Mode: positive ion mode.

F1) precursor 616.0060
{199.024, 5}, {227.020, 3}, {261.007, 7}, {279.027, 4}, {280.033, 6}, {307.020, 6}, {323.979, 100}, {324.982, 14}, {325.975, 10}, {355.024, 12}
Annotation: Reads as inorganic or metal-containing ion. (p = 0.80). Eluted at 9.0 min.

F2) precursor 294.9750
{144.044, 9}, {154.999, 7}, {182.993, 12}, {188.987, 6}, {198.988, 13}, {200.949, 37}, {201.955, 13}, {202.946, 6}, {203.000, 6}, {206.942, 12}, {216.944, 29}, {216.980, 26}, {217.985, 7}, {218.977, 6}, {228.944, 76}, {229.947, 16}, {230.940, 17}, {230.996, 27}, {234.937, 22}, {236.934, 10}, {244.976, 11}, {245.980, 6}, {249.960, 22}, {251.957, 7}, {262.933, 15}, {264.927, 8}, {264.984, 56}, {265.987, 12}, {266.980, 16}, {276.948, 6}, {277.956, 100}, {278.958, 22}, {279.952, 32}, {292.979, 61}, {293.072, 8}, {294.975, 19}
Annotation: Reads as inorganic or metal-containing ion. (p = 0.65). Eluted at 10.5 min.

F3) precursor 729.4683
{95.085, 6} [C7H11+], {111.044, 6} [C6H7O2+], {119.085, 100} [C9H11+], {120.089, 19}, {120.966, 5}, {129.054, 5} [C6H9O3+], {135.080, 8} [C9H11O+], {164.007, 5}, {176.991, 4} [C3H7NaO5P+], {195.002, 79} [C3H9NaO6P+], {681.469, 6}, {682.473, 13}, {726.526, 10}, {727.534, 22}, {729.467, 53} [C37H71NaO10P+ precursor]
Annotation: Likely formula C37H71O10P ([M+Na]+, ion C37H71NaO10P+). Class: Glycerophospholipids. This scan alone may not settle the call. (p = 0.87). Eluted at 20.0 min.

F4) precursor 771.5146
{195.003, 100} [C3H9NaO6P+], {198.975, 6}, {769.496, 19}, {771.512, 33} [C40H77NaO10P+ precursor]
Annotation: Best ion formula, uncertain: C40H77NaO10P+. Eluted at 20.2 min.

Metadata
Organism or sample type: Burkholderia
Mass spectrometer: impact
Preparation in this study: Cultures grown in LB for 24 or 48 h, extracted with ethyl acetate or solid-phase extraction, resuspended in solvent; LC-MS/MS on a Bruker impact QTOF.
This injection: extract: ethyl acetate; strain: Burkholderia cenocepacia J2315; treatment: untreated control; time: 24 h; medium: LB
Dataset: Burkholderia trimethoprim LB
Keywords: Burkholderia, Trimethoprim
Repository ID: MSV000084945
